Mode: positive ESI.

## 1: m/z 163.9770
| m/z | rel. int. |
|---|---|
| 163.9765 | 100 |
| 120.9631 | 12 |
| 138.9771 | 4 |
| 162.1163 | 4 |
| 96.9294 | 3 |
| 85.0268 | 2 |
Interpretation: Tentative composition C4H4Cl2N3+. RT = 16 s

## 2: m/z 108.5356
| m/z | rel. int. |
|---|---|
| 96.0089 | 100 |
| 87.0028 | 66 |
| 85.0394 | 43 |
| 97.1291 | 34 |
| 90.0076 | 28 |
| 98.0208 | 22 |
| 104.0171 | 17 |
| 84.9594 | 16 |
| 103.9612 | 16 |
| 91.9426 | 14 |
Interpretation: Formula: undetermined. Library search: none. RT = 99 s

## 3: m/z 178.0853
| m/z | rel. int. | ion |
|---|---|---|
| 178.0851 | 100 | precursor |
| 160.0744 | 95 | C10H10NO+ (H2O lost) |
| 101.0034 | 11 |  |
| 161.0790 | 8 |  |
| 132.0813 | 6 | C9H10N+ (CH2O2 lost) |
| 146.0576 | 4 |  |
| 159.0603 | 3 |  |
Interpretation: [M+H]+ of C10H11NO2, probably 5-Hydroxytryptophol, OCCc1c[nH]c2ccc(O)cc12. Class: Indoles and derivatives. RT = 115 s.
Candidates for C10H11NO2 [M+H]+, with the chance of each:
  5-Hydroxytryptophol, OCCc1c[nH]c2ccc(O)cc12: 0.78
  not listed: 0.22

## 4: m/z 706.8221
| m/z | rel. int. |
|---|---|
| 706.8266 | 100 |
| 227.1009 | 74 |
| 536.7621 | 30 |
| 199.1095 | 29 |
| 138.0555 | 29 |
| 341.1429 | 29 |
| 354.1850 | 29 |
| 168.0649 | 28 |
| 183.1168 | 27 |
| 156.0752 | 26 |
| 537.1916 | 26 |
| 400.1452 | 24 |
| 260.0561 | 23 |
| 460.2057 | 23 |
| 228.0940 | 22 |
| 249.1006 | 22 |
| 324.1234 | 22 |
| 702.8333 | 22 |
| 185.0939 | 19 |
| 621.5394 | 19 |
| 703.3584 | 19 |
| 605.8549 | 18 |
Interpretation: Fragments with one fitting formula: 138.0555 C7H8NO2+. Formula: undetermined. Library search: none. RT = 125 s

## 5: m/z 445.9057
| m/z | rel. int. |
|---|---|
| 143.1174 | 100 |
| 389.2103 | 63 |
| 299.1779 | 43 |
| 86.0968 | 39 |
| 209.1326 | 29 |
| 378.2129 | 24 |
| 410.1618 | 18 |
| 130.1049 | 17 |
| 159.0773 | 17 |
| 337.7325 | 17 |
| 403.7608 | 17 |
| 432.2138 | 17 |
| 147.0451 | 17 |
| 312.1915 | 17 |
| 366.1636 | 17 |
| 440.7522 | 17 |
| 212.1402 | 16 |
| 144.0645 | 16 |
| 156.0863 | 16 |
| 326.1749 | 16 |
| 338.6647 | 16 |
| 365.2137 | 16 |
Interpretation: Fragments with one fitting formula: 86.0968 C5H12N+. Possible markers: 86.0968 (leucine or isoleucine immonium). Formula: undetermined. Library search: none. RT = 125 s

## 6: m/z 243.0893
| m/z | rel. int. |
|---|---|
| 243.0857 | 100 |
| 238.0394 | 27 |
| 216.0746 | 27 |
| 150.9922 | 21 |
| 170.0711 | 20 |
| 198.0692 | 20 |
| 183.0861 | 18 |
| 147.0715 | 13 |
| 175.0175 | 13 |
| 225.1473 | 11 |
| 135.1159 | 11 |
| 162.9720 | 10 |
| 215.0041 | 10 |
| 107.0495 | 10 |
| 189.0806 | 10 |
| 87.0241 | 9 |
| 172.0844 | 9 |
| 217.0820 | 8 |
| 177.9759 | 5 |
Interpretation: Tentative composition C12H11N4O2+. This scan alone may not settle the call. RT = 143 s

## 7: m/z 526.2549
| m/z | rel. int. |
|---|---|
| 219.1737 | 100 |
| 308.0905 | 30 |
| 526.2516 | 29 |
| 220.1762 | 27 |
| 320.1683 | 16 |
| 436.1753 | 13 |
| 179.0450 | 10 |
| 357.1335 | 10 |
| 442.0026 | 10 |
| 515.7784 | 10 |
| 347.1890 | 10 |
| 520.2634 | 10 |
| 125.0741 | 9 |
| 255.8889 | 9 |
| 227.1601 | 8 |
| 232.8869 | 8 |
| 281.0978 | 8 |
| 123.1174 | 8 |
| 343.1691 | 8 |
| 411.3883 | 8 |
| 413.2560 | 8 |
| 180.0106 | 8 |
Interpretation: Fragments with one fitting formula: 123.1174 C9H15+. Formula: undetermined. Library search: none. RT = 167 s

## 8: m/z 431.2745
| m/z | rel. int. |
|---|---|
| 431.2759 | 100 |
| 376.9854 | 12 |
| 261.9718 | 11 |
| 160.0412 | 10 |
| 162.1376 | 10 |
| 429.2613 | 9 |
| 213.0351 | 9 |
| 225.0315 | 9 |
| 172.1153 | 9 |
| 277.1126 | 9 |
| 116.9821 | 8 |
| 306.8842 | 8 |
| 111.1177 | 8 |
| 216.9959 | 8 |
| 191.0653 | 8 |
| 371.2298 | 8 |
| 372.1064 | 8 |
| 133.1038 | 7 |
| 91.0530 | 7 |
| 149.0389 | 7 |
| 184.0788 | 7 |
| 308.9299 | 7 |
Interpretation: Tentative composition C24H40NaO5+. This scan alone may not settle the call. RT = 187 s

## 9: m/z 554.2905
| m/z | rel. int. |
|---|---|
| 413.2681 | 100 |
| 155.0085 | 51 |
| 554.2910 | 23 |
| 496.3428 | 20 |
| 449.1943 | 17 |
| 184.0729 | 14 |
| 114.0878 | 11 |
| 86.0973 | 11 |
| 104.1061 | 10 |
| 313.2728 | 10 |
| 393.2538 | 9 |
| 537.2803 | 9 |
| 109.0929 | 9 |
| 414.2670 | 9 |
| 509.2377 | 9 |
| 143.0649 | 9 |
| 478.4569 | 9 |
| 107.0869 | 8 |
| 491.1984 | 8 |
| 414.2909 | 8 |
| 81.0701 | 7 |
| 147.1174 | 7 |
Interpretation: Fragments with one fitting formula: 147.1174 C11H15+, 104.1061 C5H14NO+, 86.0973 C5H12N+, 81.0701 C6H9+. Formula: undetermined. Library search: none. RT = 266 s

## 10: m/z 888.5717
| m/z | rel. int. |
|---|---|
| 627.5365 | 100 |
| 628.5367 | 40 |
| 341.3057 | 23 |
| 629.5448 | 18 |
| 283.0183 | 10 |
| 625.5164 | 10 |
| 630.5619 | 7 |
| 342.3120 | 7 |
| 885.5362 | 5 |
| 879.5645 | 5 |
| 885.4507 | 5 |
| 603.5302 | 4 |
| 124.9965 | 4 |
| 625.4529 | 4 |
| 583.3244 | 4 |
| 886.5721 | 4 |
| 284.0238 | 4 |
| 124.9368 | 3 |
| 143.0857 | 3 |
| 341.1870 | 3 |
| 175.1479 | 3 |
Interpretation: A weak lead: PI 38:4, C47H83O13P, [M+H]+. What was isolated is the M+1 isotope of that ion. RT = 394 s

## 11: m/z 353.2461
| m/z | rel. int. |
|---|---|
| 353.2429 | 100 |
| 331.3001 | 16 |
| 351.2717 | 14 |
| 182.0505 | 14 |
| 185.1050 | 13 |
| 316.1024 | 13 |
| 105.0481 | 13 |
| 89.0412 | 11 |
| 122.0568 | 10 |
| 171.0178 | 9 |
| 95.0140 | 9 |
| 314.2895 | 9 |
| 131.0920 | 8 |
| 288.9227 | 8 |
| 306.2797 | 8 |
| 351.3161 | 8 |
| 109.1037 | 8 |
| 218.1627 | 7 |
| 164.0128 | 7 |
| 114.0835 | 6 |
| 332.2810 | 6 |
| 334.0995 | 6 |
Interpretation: Tentative composition C22H34NaO2+. Another ion of the same compound would help confirm this. Some main peaks are unassigned, so the spectrum may be mixed. RT = 438 s

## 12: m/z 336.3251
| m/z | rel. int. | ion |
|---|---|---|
| 336.3242 | 100 | precursor |
| 319.2985 | 80 | C22H39O+ (NH3 lost) |
| 137.1324 | 21 | C10H17+ |
| 135.1131 | 14 |  |
| 163.1468 | 14 | C12H19+ |
| 97.0982 | 13 |  |
| 105.0706 | 12 | C8H9+ |
| 177.1624 | 12 | C13H21+ |
| 111.1149 | 11 |  |
| 81.0683 | 10 |  |
| 123.1086 | 10 |  |
| 198.1844 | 10 | C12H24NO+ |
| 320.3044 | 10 |  |
| 273.2555 | 9 | C20H33+ (C2H9NO lost) |
| 210.1790 | 9 |  |
| 83.0833 | 8 |  |
| 118.1350 | 8 |  |
| 128.1051 | 8 |  |
| 107.0644 | 8 |  |
| 126.0925 | 7 |  |
| 212.1971 | 7 |  |
| 100.0750 | 7 | C5H10NO+ |
Interpretation: A weak lead: FA 22:2 amide, C22H41NO, [M+H]+. RT = 508 s

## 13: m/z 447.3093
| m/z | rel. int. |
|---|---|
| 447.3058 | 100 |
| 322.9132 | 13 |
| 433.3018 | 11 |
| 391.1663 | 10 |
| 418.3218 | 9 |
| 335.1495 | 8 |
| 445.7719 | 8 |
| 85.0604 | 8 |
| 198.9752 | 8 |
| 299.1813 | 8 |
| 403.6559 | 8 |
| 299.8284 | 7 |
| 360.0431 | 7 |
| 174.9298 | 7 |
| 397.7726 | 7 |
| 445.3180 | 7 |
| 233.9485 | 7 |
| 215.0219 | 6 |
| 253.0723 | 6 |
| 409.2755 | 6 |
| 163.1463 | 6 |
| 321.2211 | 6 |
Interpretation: Tentative composition C25H44NaO5+. Another ion of the same compound would help confirm this. RT = 512 s

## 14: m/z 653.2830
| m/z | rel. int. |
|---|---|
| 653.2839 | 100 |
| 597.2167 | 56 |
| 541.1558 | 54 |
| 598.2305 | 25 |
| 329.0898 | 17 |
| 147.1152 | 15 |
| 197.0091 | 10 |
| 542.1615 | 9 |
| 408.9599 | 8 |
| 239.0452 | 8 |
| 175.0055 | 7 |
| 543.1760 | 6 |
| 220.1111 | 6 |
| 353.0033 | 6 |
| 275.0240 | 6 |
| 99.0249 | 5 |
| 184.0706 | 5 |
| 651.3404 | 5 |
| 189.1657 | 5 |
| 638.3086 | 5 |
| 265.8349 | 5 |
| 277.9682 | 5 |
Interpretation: Losses from the precursor: C4H8 to 597.2167. Formula: undetermined. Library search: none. RT = 541 s

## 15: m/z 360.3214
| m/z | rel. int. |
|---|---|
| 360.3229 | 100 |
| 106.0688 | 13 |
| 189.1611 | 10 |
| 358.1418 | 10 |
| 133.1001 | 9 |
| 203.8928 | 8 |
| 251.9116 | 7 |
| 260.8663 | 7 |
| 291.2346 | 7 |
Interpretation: Ion formula C22H43NNaO+; adduct and structure open. Another ion of the same compound would help confirm this. RT = 562 s

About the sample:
Sample origin: Mus musculus
Instrument: maXis
Dataset: CalTech murine model autism study
Tags: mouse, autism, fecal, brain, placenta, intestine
